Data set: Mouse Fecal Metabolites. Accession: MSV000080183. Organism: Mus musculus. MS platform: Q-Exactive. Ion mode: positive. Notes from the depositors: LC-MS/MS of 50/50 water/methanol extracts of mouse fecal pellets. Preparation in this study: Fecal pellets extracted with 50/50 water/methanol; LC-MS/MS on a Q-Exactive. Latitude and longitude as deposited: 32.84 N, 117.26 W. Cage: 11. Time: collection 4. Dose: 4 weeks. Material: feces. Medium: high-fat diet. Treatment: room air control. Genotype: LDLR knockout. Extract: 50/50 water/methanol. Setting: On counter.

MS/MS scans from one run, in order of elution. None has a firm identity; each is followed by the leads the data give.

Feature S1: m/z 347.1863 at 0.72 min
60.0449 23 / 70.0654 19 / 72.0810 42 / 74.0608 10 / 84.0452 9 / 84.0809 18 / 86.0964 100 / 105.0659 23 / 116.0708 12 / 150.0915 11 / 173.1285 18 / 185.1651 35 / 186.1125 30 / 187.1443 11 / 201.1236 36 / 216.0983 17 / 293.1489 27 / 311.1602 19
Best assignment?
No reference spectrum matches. No confident formula. Small ions: 116.0708 C5H10NO2+, 86.0964 C5H12N+, 84.0809 C5H10N+, 84.0452 C4H6NO+, 74.0608 C3H8NO+, 72.0810 C4H10N+, 70.0654 C4H8N+, 60.0449 C2H6NO+.

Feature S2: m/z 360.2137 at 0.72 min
70.0654 4 / 72.0810 32 C4H10N+ / 84.0808 3 / 86.0965 100 C5H12N+ / 87.0997 5 / 102.0550 3 / 116.0708 2 / 129.1027 4 / 130.0504 3 / 130.0863 3 / 148.0605 14 C5H10NO4+ / 175.1198 2 / 185.1650 59 C10H21N2O+ / 186.1685 8 / 213.1598 27 C11H21N2O2+ / 214.1633 3 / 215.1391 4 / 247.1286 11 C10H19N2O5+
Annotation?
[M+H]+ of C16H29N3O6; a weak lead is Leu-Val-Glu, CC(C)CC(N)C(=O)NC(C(=O)NC(CCC(=O)O)C(=O)O)C(C)C or something close to it. Likely class: Polypeptides. Estimated probability 0.51.
Structure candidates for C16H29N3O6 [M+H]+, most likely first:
  Leu-Val-Glu, CC(C)CC(N)C(=O)NC(C(=O)NC(CCC(=O)O)C(=O)O)C(C)C (0.08)
  Val-Leu-Glu, CC(C)CC(NC(=O)C(N)C(C)C)C(=O)NC(CCC(=O)O)C(=O)O (0.06)
  not listed (0.86)

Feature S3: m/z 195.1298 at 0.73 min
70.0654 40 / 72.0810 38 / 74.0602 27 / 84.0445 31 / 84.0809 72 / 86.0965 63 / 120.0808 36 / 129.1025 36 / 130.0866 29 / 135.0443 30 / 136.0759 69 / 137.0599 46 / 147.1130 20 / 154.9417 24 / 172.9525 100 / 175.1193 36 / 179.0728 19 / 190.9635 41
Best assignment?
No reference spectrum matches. No confident formula.

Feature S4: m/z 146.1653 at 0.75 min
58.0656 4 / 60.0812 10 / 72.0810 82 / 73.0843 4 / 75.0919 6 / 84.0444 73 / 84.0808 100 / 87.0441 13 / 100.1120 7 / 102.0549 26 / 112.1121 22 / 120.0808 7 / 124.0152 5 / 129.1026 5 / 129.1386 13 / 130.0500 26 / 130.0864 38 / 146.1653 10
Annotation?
The ion is C7H20N3+. Some main peaks are unassigned, so the spectrum may be mixed.

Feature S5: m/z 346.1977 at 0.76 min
60.0448 8 C2H6NO+ / 70.0653 7 C4H8N+ / 72.0810 67 C4H10N+ / 84.0807 9 C5H10N+ / 86.0964 100 C5H12N+ / 87.1006 6 / 105.0671 7 C3H9N2O2+ / 116.0719 5 C5H10NO2+ / 129.1023 8 C6H13N2O+ / 173.1310 5 / 185.1649 74 C10H21N2O+ / 186.1154 7 / 186.1686 9 / 201.1268 5 C14H17O+ / 213.1597 27 C11H21N2O2+ / 216.0980 9 C8H14N3O4+ / 247.1284 10 C10H19N2O5+ (loss of C5H9NO) / 293.1482 8 C15H21N2O4+ (loss of 2 H2O + NH3)
Which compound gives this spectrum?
Ion C15H28N3O6+, likely [M+H]+ of C15H27N3O6; structure open. Likely class: Polypeptides. Estimated probability 0.99.
Structure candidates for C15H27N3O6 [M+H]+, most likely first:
  Val-Leu-Asp, CC(C)CC(NC(=O)C(N)C(C)C)C(=O)NC(CC(=O)O)C(=O)O (0.11)
  Val-Ile-Asp, CCC(C)C(NC(=O)C(N)C(C)C)C(=O)NC(CC(=O)O)C(=O)O (0.05)
  Leu-Val-Asp, CC(C)CC(N)C(=O)NC(C(=O)NC(CC(=O)O)C(=O)O)C(C)C (0.03)
  not listed (0.81)

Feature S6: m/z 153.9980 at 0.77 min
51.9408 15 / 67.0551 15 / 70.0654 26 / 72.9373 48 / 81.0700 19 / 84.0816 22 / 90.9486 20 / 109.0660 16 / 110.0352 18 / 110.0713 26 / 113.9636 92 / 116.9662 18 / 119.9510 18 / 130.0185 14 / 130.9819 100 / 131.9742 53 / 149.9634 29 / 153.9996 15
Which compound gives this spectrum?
Likely inorganic or metal-containing ion. Estimated probability 0.80.

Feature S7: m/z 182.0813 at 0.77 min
72.9374 10 / 84.0809 15 C5H10N+ (loss of C4H2O3) / 90.9477 6 / 91.0542 6 C7H7+ (loss of C2H5NO3) / 113.9638 100 / 119.0493 20 C8H7O+ (loss of CH5NO2) / 123.0441 30 C7H7O2+ (loss of C2H5NO) / 131.9744 50 / 132.9590 6 / 136.0759 82 C8H10NO+ (loss of CH2O2) / 137.0793 8 / 138.0915 10 C8H12NO+ (loss of CO2) / 141.9587 18 / 147.0442 16 C9H7O2+ (loss of H2O + NH3) / 155.9768 6 / 159.9689 25 / 165.0546 34 C9H9O3+ (loss of NH3) / 176.9813 8
What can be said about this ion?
The ion is C9H12NO3+. Estimated probability 1.00.

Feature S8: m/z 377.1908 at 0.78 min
70.0654 51 C4H8N+ / 72.0809 82 C4H10N+ / 84.0816 27 C5H10N+ / 86.0965 81 C5H12N+ / 116.0706 43 C5H10NO2+ / 120.0808 97 C8H10N+ / 133.0622 42 / 136.0777 26 / 150.0935 28 / 159.0782 27 / 216.1229 69 C10H18NO4+ / 218.0922 57 C13H14O3+• / 219.1491 81 C13H19N2O+ / 236.1065 39 / 247.1470 28 / 293.1486 100 C15H21N2O4+ (loss of CH8O4) / 341.1695 76 C16H25N2O6+ (loss of 2 H2O) / 359.1853 22
Which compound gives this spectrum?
Tentative composition C16H29N2O8+. This scan alone may not settle the call. Estimated probability 0.72.
